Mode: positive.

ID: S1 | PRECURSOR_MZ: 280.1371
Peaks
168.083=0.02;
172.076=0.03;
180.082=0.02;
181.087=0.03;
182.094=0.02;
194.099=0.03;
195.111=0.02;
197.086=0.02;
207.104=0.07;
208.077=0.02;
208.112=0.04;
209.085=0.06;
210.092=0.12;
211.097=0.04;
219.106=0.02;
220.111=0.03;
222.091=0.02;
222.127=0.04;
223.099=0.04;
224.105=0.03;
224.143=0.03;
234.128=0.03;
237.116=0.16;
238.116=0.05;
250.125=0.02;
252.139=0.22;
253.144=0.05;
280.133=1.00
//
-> Tentative composition C18H18NO2+. (p = 0.81). Elutes at 271 s.
Peak formulas, by exact mass: 280.133 C18H18NO2+ precursor; 252.139 C17H18NO+; 250.125 C17H16NO+; 234.128 C17H16N+; 224.143 C16H18N+; 224.105 C15H14NO+; 222.127 C16H16N+; 222.091 C15H12NO+; 220.111 C16H14N+; 210.092 C14H12NO+; 208.112 C15H14N+; 208.077 C14H10NO+; 194.099 C14H12N+; 182.094 C13H12N+; 180.082 C13H10N+; 172.076 C11H10NO+; 168.083 C12H10N+

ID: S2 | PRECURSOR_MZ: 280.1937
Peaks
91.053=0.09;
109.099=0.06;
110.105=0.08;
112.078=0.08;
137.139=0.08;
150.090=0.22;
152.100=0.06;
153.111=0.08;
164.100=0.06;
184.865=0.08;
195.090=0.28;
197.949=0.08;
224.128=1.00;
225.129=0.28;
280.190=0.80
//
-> Ion C16H26NO3+, likely [M+H]+ of C16H25NO3; structure open. This scan alone may not settle the call. (p = 0.90). Elutes at 376 s.
Peak formulas, by exact mass: 280.190 C16H26NO3+ precursor; 224.128 C12H18NO3+; 150.090 C9H12NO+; 91.053 C7H7+

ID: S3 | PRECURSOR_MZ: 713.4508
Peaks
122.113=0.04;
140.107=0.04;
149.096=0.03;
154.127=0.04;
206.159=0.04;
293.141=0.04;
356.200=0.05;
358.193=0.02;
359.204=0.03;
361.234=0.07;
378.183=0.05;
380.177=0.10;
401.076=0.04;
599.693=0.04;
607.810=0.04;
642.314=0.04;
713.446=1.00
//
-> Tentative composition C36H66NaO12+. Another ion of the same compound would help confirm this. Elutes at 403 s.

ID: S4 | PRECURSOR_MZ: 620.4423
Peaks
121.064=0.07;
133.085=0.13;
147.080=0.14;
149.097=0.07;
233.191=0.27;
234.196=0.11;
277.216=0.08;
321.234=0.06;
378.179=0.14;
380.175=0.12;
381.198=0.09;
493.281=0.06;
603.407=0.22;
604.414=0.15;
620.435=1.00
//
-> Tentative composition C32H62NO10+. This scan alone may not settle the call. (p = 0.84). Elutes at 408 s.
Peak formulas, by exact mass: 620.435 C32H62NO10+ precursor; 603.407 C32H59O10+; 378.179 C16H28NO9+; 277.216 C18H29O2+; 233.191 C16H25O+; 149.097 C10H13O+; 147.080 C10H11O+; 133.085 C6H13O3+; 121.064 C8H9O+

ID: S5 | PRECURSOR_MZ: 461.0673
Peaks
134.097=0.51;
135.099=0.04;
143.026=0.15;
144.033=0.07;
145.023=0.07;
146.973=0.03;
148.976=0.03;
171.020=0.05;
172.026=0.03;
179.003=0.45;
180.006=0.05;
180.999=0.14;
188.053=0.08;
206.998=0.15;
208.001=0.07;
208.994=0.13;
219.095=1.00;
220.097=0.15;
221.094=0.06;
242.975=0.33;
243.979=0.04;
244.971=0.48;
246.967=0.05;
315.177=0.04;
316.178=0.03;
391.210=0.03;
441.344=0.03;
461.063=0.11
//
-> [M+H]+ of C20H23Cl3N2O2S, probably Barbamide, COC(=CC(=O)N(C)C(Cc1ccccc1)c1nccs1)CC(C)C(Cl)(Cl)Cl. (p = 0.74). Elutes at 468 s.
Ranked candidates for C20H23Cl3N2O2S [M+H]+: Barbamide, COC(=CC(=O)N(C)C(Cc1ccccc1)c1nccs1)CC(C)C(Cl)(Cl)Cl (0.74); none of these (0.26)
Peak formulas, by exact mass: 461.063 C20H24Cl3N2O2S+ precursor; 244.971 C9H7Cl2N2S+; 221.094 C16H13O+; 188.053 C11H10NS+ from *C(Cc1ccccc1)c1nccs1; 134.097 C9H12N+

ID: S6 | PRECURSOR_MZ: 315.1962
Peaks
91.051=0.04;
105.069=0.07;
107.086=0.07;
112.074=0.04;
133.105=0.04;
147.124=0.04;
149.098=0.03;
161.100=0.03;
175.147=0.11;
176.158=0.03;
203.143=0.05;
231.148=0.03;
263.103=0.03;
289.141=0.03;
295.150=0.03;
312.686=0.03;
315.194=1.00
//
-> Tentative composition C20H27O3+. Elutes at 474 s.

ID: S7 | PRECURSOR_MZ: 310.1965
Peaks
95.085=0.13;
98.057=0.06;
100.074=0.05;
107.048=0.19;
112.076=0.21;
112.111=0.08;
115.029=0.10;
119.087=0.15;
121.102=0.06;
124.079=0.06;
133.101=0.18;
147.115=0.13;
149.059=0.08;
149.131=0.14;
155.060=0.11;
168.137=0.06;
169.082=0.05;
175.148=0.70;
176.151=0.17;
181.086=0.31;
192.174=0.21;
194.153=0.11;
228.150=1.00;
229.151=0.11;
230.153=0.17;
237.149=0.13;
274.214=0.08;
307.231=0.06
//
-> [M+H]+ of C18H28ClNO; a weak lead is Janthielamide, CC(C)=CC(=O)NCCC(C)C=CCC(C)C=CC=CCl or something close to it. (p = 0.58). Elutes at 475 s.
Ranked candidates for C18H28ClNO [M+H]+: Janthielamide, CC(C)=CC(=O)NCCC(C)C=CCC(C)C=CC=CCl (0.15); none of these (0.85)
Peak formulas, by exact mass: 274.214 C18H28NO+; 228.150 C13H23ClN+; 194.153 C12H20NO+; 192.174 C13H22N+; 175.148 C13H19+; 168.137 C10H18NO+; 149.131 C11H17+; 133.101 C10H13+; 121.102 C9H13+; 119.087 C9H11+; 112.111 C7H14N+; 112.076 C6H10NO+; 107.048 C7H7O+; 100.074 C5H10NO+; 95.085 C7H11+

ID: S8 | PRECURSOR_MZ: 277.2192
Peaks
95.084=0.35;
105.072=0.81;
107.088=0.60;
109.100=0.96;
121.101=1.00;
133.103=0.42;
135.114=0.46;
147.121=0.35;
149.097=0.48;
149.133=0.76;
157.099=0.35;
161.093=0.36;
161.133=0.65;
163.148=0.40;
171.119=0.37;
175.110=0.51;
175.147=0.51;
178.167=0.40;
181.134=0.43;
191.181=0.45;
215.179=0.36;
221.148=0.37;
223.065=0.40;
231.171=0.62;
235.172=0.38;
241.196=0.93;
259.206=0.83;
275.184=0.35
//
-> Tentative composition C18H29O2+. This scan alone may not settle the call. (p = 0.61). Elutes at 489 s.
Peak formulas, by exact mass: 259.206 C18H27O+; 241.196 C18H25+; 235.172 C15H23O2+; 215.179 C16H23+; 191.181 C14H23+; 175.147 C13H19+; 175.110 C12H15O+; 163.148 C12H19+; 161.133 C12H17+; 149.133 C11H17+; 149.097 C10H13O+; 133.103 C10H13+; 121.101 C9H13+; 109.100 C8H13+; 95.084 C7H11+

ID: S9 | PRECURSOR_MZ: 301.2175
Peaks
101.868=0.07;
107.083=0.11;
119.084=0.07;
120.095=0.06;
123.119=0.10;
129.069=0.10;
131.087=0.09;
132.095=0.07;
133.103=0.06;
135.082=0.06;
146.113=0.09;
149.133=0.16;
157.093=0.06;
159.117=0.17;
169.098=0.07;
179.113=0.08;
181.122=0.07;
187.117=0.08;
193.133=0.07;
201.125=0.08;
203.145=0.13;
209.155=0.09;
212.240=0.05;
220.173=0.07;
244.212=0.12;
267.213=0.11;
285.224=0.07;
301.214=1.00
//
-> Tentative composition C20H29O2+. Elutes at 538 s.

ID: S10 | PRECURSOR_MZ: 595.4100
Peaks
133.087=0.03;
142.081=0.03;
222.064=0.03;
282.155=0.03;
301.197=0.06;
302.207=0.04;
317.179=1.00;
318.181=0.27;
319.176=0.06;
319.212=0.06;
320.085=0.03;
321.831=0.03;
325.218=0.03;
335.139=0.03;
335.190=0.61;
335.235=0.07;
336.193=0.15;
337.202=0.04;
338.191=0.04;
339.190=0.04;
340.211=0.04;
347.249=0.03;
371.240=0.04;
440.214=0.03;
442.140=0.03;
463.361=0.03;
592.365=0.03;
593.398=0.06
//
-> Tentative composition C36H60KO4+. Another ion of the same compound would help confirm this. Much of the strong signal is not assigned to this ion. Elutes at 538 s.

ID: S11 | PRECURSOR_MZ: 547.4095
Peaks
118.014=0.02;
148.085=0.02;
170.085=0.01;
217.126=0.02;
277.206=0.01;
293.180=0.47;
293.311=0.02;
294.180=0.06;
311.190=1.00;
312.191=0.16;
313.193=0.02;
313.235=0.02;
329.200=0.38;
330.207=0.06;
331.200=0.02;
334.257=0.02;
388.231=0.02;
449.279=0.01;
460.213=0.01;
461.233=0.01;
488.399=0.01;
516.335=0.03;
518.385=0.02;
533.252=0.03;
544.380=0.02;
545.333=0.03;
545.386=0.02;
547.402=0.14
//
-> Tentative composition C32H60KO4+. Another ion of the same compound would help confirm this. Much of the strong signal is not assigned to this ion. Elutes at 551 s.

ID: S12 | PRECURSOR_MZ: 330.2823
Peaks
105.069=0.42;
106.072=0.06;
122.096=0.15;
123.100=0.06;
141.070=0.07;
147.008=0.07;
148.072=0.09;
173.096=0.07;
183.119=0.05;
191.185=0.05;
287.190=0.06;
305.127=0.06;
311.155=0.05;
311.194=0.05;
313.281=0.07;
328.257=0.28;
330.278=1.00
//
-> Tentative composition C22H36NO+. Elutes at 552 s.

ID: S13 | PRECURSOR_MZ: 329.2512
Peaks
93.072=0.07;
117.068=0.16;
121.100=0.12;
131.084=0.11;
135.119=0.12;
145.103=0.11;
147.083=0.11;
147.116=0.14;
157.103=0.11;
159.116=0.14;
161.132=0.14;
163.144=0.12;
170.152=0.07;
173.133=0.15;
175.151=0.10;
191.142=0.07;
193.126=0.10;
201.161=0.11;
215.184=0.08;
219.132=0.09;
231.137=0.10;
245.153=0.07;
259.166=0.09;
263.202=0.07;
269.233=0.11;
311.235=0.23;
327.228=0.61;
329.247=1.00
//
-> Tentative composition C22H33O2+. This scan alone may not settle the call. Elutes at 565 s.

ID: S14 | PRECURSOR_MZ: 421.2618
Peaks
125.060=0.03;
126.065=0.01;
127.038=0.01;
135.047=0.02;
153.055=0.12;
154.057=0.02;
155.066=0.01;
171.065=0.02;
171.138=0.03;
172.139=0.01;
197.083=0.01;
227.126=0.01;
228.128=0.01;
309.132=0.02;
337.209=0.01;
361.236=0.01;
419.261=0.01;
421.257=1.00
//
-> Tentative composition C22H38NaO6+. (p = 0.66). Elutes at 578 s.
Peak formulas, by exact mass: 421.257 C22H38NaO6+ precursor; 361.236 C20H34NaO4+; 309.132 C14H22NaO6+; 197.083 C10H13O4+; 171.138 C10H19O2+; 171.065 C8H11O4+; 155.066 C6H12NaO3+; 153.055 C8H9O3+; 125.060 C7H9O2+

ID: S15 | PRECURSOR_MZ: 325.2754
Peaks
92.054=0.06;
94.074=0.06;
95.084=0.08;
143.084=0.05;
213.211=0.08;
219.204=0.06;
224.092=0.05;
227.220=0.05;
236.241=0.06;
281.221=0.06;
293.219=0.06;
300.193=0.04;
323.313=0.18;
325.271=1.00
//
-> Tentative composition C20H37O3+. This scan alone may not settle the call. Elutes at 578 s.

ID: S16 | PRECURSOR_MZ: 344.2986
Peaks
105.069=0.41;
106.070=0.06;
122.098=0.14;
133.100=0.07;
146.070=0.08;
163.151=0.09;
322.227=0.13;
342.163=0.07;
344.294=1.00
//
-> Tentative composition C23H38NO+. (p = 0.59). Elutes at 579 s.
Peak formulas, by exact mass: 344.294 C23H38NO+ precursor; 133.100 C10H13+; 122.098 C8H12N+; 105.069 C8H9+

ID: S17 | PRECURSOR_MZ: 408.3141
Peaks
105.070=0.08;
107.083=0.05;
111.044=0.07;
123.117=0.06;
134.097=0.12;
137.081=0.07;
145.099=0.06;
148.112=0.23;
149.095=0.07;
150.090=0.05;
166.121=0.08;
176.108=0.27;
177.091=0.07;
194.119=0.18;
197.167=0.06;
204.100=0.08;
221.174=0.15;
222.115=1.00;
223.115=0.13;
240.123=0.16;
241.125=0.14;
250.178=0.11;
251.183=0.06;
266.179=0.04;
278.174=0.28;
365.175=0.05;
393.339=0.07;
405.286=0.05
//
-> Ion C24H42NO4+, likely [M+H]+ of C24H41NO4; structure open. This scan alone may not settle the call. (p = 0.73). Elutes at 604 s.
Peak formulas, by exact mass: 278.174 C16H24NO3+; 250.178 C15H24NO2+; 240.123 C12H18NO4+; 222.115 C12H16NO3+; 221.174 C11H25O4+; 204.100 C12H14NO2+; 194.119 C11H16NO2+; 177.091 C11H13O2+; 176.108 C11H14NO+; 166.121 C10H16NO+; 150.090 C9H12NO+; 149.095 C10H13O+; 148.112 C10H14N+; 137.081 C5H13O4+; 134.097 C9H12N+; 123.117 C9H15+; 111.044 C6H7O2+; 105.070 C8H9+

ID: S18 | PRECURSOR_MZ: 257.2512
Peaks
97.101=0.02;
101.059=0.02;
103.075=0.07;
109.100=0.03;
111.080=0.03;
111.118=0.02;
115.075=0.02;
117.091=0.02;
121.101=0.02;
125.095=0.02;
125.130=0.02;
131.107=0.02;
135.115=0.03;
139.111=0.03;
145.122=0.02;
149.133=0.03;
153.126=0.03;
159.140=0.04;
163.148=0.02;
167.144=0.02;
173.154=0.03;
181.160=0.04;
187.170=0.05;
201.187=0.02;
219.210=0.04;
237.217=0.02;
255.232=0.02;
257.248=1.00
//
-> Tentative composition C16H33O2+. (p = 0.80). Elutes at 605 s.
Ranked candidates for C16H32O2 [M+H]+: Methyl pentadecanoate, CCCCCCCCCCCCCCC(=O)OC (0.18); none of these (0.82)
Peak formulas, by exact mass: 257.248 C16H33O2+ precursor; 201.187 C12H25O2+; 187.170 C11H23O2+; 173.154 C10H21O2+; 145.122 C8H17O2+; 139.111 C9H15O+; 135.115 C10H15+; 131.107 C7H15O2+; 125.095 C8H13O+; 121.101 C9H13+; 117.091 C6H13O2+; 115.075 C6H11O2+; 111.118 C8H15+; 111.080 C7H11O+; 109.100 C8H13+; 103.075 C5H11O2+; 101.059 C5H9O2+; 97.101 C7H13+

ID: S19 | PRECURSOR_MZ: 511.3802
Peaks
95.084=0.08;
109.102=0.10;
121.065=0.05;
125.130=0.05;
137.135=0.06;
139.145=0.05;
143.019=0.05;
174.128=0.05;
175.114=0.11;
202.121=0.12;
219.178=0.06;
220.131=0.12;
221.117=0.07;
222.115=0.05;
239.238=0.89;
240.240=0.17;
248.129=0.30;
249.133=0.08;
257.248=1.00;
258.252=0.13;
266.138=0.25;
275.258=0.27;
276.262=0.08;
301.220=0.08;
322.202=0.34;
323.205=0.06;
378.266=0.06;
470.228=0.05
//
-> Tentative composition C28H51N2O6+. Another ion of the same compound would help confirm this. (p = 0.58). Elutes at 612 s.
Peak formulas, by exact mass: 378.266 C22H36NO4+; 322.202 C18H28NO4+; 275.258 C16H35O3+; 266.138 C14H20NO4+; 257.248 C16H33O2+; 248.129 C14H18NO3+; 239.238 C16H31O+; 221.117 C13H17O3+; 175.114 C12H15O+; 174.128 C12H16N+; 121.065 C8H9O+; 109.102 C8H13+; 95.084 C7H11+

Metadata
Sample origin: Cyanobacteria
Instrument: maXis
Preparation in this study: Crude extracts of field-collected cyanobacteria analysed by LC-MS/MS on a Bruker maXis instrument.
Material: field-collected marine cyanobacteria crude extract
Method: maXis LC-MS/MS
Study: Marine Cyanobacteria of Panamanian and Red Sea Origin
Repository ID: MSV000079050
